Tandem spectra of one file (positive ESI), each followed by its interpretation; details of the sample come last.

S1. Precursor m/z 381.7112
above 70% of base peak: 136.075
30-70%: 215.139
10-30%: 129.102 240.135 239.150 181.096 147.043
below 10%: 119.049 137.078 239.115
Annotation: Fragments with one fitting formula: 136.075 C8H10NO+, 129.102 C6H13N2O+. Commonly read as 136.075 (tyrosine immonium), though other structures fit. No formula scored well. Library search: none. tR 2.4 min.

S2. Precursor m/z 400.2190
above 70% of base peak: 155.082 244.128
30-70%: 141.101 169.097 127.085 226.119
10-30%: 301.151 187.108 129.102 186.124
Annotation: Tentative composition C17H30N5O6+. (p = 0.65). tR 2.2 min.
Assigned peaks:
127.085: C6H11N2O+
129.102: C6H13N2O+
141.101: C7H13N2O+
155.082: C7H11N2O2+
169.097: C8H13N2O2+
186.124: C8H16N3O2+
187.108: C8H15N2O3+
226.119: C12H18O4+•
244.128: C10H18N3O4+
Candidates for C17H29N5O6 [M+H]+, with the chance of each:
CC(NC(=O)C1CCCN1C(=O)CNC(=O)C(N)C(C)C)C(=O)NCC(=O)O (in silico) (0.17)
none of these (0.83)

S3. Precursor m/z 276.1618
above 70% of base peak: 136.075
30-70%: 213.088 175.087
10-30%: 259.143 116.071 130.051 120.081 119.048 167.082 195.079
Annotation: No formula scored well. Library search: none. tR 2.8 min.

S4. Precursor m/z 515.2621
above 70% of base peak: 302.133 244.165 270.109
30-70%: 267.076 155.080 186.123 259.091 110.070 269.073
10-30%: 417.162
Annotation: No formula scored well. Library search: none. tR 2.9 min.

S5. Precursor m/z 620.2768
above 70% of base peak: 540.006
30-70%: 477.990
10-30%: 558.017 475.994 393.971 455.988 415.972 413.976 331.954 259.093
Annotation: The ion is C25H42N5O13+. This scan alone may not settle the call. Some main peaks are unassigned, so the spectrum may be mixed. tR 2.8 min.

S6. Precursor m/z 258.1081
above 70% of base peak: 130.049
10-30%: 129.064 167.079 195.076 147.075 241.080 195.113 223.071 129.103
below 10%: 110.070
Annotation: Tentative composition C10H16N3O5+. (p = 0.87). tR 2.3 min.
Assigned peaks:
110.070: C5H8N3+
130.049: C5H8NO3+
147.075: C5H11N2O3+
195.076: C9H11N2O3+ (CH5NO2 lost)
223.071: C10H11N2O4+ (H2O + NH3 lost)
241.080: C10H13N2O5+ (NH3 lost)
Candidates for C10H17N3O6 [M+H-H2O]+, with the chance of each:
gamma-Glutamylglutamine, NC(=O)CCC(NC(=O)CCC(N)C(=O)O)C(=O)O (0.12)
none of these (0.88)

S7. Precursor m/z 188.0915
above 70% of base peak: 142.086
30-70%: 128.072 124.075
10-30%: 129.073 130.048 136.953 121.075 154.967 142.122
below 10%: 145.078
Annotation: C8H14NO4+; most likely C8H13NO4 as [M+H]+. No structure assigned. This scan alone may not settle the call. (p = 0.81). tR 2.0 min.
Assigned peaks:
124.075: C7H10NO+ (CH2O2 + H2O lost)
130.048: C5H8NO3+ (C3H6O lost)
142.086: C7H12NO2+ (CH2O2 lost)

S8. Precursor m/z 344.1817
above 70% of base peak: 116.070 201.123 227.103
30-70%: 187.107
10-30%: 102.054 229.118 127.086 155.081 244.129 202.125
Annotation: C15H26N3O6+; most likely C15H25N3O6 as [M+H]+. No structure assigned. (p = 0.70). tR 2.1 min.
Assigned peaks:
102.054: C4H8NO2+
116.070: C5H10NO2+
127.086: C6H11N2O+
155.081: C7H11N2O2+
187.107: C8H15N2O3+
201.123: C9H17N2O3+
229.118: C10H17N2O4+

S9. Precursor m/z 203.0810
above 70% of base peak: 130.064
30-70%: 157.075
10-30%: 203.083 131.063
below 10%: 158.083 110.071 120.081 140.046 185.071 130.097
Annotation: C11H11N2O2+; most likely C11H10N2O2 as [M+H]+. No structure assigned. This scan alone may not settle the call. (p = 0.78). tR 2.0 min.
Assigned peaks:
120.081: C8H10N+ (C3HNO2 lost)
130.064: C9H8N+ (C2H3NO2 lost)
157.075: C10H9N2+ (CH2O2 lost)
185.071: C11H9N2O+ (H2O lost)
203.083: C11H11N2O2+ precursor

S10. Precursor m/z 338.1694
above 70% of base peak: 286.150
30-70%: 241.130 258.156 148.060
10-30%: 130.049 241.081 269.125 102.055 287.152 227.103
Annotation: Fragments with one fitting formula: 148.060 C5H10NO4+, 130.049 C5H8NO3+, 102.055 C4H8NO2+. No formula scored well. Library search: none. tR 2.1 min.

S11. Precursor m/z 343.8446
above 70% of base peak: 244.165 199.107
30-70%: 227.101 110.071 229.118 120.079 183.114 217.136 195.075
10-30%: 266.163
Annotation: No formula scored well. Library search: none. tR 2.7 min.

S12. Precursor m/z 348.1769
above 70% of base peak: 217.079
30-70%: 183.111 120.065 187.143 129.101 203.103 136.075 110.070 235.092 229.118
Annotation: The ion is C14H26N3O7+. This scan alone may not settle the call. tR 2.0 min.

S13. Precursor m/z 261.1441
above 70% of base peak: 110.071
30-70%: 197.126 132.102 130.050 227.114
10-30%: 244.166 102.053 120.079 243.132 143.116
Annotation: Tentative composition C11H21N2O5+. Possibly formed in the source. tR 2.7 min.

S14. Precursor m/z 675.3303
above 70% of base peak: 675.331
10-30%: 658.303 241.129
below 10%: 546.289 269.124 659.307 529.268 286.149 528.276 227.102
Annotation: C27H47N8O12+; most likely C27H46N8O12 as [M+H]+. No structure assigned. (p = 0.88). tR 2.1 min.
Assigned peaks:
529.268: C20H41N4O12+
658.303: C27H44N7O12+ (NH3 lost)
675.331: C27H47N8O12+ precursor
Candidates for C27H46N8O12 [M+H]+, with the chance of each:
CC(C)CC(NC(=O)C(CCC(=O)O)NC(=O)C(N)CCCN=C(N)N)C(=O)NC(CCC(=O)O)C(=O)NC(CCC(=O)O)C(=O)O (0.16)
CCC(C)C(NC(=O)C(CCC(=O)O)NC(=O)C(N)CCCNC(=N)N)C(=O)NC(CCC(=O)O)C(=O)NC(CCC(=O)O)C(=O)O (in silico) (0.05)
none of these (0.79)

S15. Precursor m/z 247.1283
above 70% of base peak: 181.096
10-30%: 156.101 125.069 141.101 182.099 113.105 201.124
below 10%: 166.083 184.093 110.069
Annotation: Tentatively aspartylleucine, CC(C)CC(NC(=O)C(N)CC(=O)O)C(=O)O or a related isomer (C10H18N2O5, [M+H]+). (p = 0.54). tR 2.8 min.
Assigned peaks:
141.101: C7H13N2O+
156.101: C8H14NO2+ (C2H5NO3 lost)
181.096: C9H13N2O2+ (CH6O3 lost)

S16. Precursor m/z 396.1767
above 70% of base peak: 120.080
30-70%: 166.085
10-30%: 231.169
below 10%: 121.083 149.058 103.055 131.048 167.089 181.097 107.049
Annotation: C18H26N3O7+; most likely C18H25N3O7 as [M+H]+. No structure assigned. (p = 0.84). tR 2.7 min.
Assigned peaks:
120.080: C8H10N+
149.058: C9H9O2+
166.085: C9H12NO2+

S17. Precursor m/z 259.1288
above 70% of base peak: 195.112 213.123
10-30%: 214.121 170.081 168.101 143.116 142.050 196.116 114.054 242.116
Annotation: Tentative composition C11H19N2O5+. (p = 0.61). tR 2.1 min.
Assigned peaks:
114.054: C5H8NO2+
142.050: C6H8NO3+
168.101: C9H14NO2+ (C2H5NO3 lost)
170.081: C8H12NO3+ (C3H7NO2 lost)
195.112: C10H15N2O2+ (CH2O2 + H2O lost)
213.123: C10H17N2O3+ (CH2O2 lost)

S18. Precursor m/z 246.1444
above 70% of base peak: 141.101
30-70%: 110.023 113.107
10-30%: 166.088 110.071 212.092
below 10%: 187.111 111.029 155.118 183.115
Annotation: Tentatively Asn-Leu, CC(C)CC(NC(=O)C(N)CC(N)=O)C(=O)O or a related isomer (C10H19N3O4, [M+H]+). (p = 0.61). tR 2.2 min.
Assigned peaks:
110.023: C5H4NO2+
110.071: C5H8N3+
113.107: C6H13N2+
141.101: C7H13N2O+
155.118: C8H15N2O+ (C2H5NO3 lost)
Candidates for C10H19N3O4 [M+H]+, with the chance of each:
Asn-Leu, CC(C)CC(NC(=O)C(N)CC(N)=O)C(=O)O (0.61)
Asparaginyl-Isoleucine, CCC(C)C(NC(=O)C(N)CC(N)=O)C(=O)O (0.04)
none of these (0.35)

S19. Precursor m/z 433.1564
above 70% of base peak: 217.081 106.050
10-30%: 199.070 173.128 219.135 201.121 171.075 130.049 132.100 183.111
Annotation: Possibly a dimer of the ion at 217.081. Fragments with one fitting formula: 130.049 C5H8NO3+, 106.050 C3H8NO3+. No formula scored well. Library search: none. tR 2.3 min.

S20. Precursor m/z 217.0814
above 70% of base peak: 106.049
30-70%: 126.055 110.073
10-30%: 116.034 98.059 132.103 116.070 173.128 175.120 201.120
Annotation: Tentative composition C8H13N2O5+. (p = 0.69). tR 2.3 min.
Assigned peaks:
98.059: C5H8NO+
106.049: C3H8NO3+
116.034: C4H6NO3+
116.070: C5H10NO2+
Candidates, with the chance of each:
Clavulanic acid, O=C(O)C1C(=CCO)OC2CC(=O)N21 as [M+NH4]+ (0.07)
O=C1CCC(C(=O)NC(CO)C(=O)O)N1 as [M+H]+ (0.03)
none of these (0.90)

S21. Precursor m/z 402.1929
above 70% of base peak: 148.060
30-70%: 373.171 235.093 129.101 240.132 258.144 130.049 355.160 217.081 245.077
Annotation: Fragments with one fitting formula: 148.060 C5H10NO4+, 130.049 C5H8NO3+. No formula scored well. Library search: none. tR 2.4 min.

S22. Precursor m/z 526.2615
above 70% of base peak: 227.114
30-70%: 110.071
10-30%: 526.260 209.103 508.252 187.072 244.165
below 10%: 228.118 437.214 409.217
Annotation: Tentatively CC(C)CC(NC(=O)CNC(=O)C(N)CCC(=O)O)C(=O)NC(Cc1cnc[nH]1)C(=O)NC(C)C(=O)O or a related isomer (C22H35N7O8, [M+H]+). (p = 0.52). tR 2.5 min.
Assigned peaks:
110.071: C5H8N3+
187.072: C8H7N6+
209.103: C9H13N4O2+
244.165: C11H22N3O3+
409.217: C18H29N6O5+
526.260: C22H36N7O8+ precursor
Candidates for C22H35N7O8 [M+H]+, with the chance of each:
CC(C)CC(NC(=O)CNC(=O)C(N)CCC(=O)O)C(=O)NC(Cc1cnc[nH]1)C(=O)NC(C)C(=O)O (0.24)
CCC(C)C(NC(=O)CNC(=O)C(N)CCC(=O)O)C(=O)NC(Cc1cnc[nH]1)C(=O)NC(C)C(=O)O (in silico) (0.03)
none of these (0.73)

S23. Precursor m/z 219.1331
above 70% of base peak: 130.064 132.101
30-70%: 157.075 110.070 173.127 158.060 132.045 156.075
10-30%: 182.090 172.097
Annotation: The ion is C9H19N2O4+. tR 2.1 min.

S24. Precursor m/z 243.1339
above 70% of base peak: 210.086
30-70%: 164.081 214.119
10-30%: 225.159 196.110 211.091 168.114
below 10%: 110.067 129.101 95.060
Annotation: Tentative composition C11H19N2O4+. This scan alone may not settle the call. tR 2.7 min.

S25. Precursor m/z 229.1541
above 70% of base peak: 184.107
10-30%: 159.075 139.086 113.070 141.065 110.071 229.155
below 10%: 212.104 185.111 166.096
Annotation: The ion is C11H21N2O3+. Possibly formed in the source. Some main peaks are unassigned, so the spectrum may be mixed. tR 2.4 min.

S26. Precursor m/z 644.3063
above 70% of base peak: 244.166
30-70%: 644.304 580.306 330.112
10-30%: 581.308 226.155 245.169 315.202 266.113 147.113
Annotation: Tentative composition C27H46N7O9S+. (p = 0.68). tR 2.2 min.
Assigned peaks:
147.113: C6H15N2O2+
315.202: C14H27N4O4+
580.306: C26H42N7O8+ (CH4OS lost)
644.304: C27H46N7O9S+ precursor

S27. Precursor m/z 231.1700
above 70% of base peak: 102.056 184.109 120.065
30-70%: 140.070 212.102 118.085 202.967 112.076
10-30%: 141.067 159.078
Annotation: Tentative composition C11H23N2O3+. Possibly formed in the source. tR 2.7 min.

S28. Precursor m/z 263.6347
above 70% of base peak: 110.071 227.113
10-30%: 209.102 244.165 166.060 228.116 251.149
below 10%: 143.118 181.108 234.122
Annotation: No formula scored well. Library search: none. tR 2.5 min.

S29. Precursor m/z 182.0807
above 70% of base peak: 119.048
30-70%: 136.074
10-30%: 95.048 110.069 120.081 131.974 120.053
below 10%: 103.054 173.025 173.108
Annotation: C9H12NO3+; most likely C9H11NO3 as [M+H]+. No structure assigned. This scan alone may not settle the call. (p = 0.93). tR 2.2 min.
Assigned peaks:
95.048: C6H7O+ (C3H5NO2 lost)
103.054: C8H7+ (CH5NO3 lost)
119.048: C8H7O+ (CH5NO2 lost)
120.081: C8H10N+ (CH2O3 lost)
136.074: C8H10NO+ (CH2O2 lost)
Candidates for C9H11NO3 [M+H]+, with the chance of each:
o-Tyrosine, NC(Cc1ccccc1O)C(=O)O (0.29)
Tyrosine, NC(Cc1ccc(O)cc1)C(=O)O (0.13)
none of these (0.58)

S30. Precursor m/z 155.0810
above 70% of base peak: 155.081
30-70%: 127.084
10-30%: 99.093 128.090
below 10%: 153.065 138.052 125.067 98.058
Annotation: The ion is C7H11N2O2+. This scan alone may not settle the call. tR 2.1 min.

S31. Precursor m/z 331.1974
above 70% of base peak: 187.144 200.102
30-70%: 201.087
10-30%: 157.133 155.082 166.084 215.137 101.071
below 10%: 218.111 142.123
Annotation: C14H27N4O5+; most likely C14H26N4O5 as [M+H]+. No structure assigned. (p = 0.85). tR 2.2 min.
Assigned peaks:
101.071: C4H9N2O+
142.123: C8H16NO+
157.133: C8H17N2O+
166.084: C7H10N4O+•
187.144: C9H19N2O2+
200.102: C8H14N3O3+
201.087: C8H13N2O4+

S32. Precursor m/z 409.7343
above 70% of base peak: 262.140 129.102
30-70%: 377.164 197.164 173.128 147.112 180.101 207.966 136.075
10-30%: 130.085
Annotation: Fragments with one fitting formula: 147.112 C6H15N2O2+, 136.075 C8H10NO+, 130.085 C6H12NO2+, 129.102 C6H13N2O+. Commonly read as 136.075 (tyrosine immonium), though other structures fit. No formula scored well. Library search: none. tR 2.1 min.

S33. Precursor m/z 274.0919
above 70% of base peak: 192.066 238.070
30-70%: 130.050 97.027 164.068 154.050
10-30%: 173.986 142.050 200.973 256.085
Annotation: Tentative composition C11H16NO7+. This scan alone may not settle the call. tR 2.5 min.

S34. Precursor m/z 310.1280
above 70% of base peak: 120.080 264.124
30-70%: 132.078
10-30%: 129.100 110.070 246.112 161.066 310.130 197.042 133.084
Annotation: The ion is C15H20NO6+. tR 2.8 min.

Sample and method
Acquired on: maXis
Preparation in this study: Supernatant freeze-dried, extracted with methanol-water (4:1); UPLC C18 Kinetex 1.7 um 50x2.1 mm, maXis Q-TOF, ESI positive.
Run details: run type: medium control; medium: BHI broth, anaerobic; time: day 6; extract: methanol-water (4:1)
Dataset: C.acnes and S.aureus BHI coculture
Tags: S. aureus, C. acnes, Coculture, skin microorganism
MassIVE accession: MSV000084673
